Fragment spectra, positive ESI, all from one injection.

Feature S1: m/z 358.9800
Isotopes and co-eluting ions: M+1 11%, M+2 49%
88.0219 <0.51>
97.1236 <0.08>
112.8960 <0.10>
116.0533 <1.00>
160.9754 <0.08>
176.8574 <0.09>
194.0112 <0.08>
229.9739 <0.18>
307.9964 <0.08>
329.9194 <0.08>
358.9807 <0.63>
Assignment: Reads as aluminium adduct ion (AlC15H8O7S+). Confidence 0.62. Eluted at 240 s. Energy setting: 35.

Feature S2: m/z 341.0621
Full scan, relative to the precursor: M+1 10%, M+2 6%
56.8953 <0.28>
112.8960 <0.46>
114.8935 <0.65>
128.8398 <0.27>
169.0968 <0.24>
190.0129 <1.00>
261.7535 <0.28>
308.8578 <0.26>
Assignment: Reads as inorganic or metal-containing ion. Confidence 0.80. Eluted at 240 s. Energy setting: 35.

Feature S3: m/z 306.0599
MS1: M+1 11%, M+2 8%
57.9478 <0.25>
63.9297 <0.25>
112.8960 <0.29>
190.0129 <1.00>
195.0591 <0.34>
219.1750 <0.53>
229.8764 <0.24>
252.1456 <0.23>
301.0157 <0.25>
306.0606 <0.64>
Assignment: Ion formula C10H13KN5O4+; adduct and structure open. This ion alone may not settle the call. Some main peaks are unassigned, so the spectrum may be mixed. Eluted at 240 s. Energy setting: 35.

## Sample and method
Organism: Vibrio cholerae
Instrument: Thermo Fusion Orbitrap
Study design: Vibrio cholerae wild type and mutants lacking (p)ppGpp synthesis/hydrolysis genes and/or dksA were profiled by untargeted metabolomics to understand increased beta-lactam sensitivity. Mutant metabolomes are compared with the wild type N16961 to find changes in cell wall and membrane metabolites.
Strain: N16961 background
Material: bacterial cells
Method: hilic pos
Study: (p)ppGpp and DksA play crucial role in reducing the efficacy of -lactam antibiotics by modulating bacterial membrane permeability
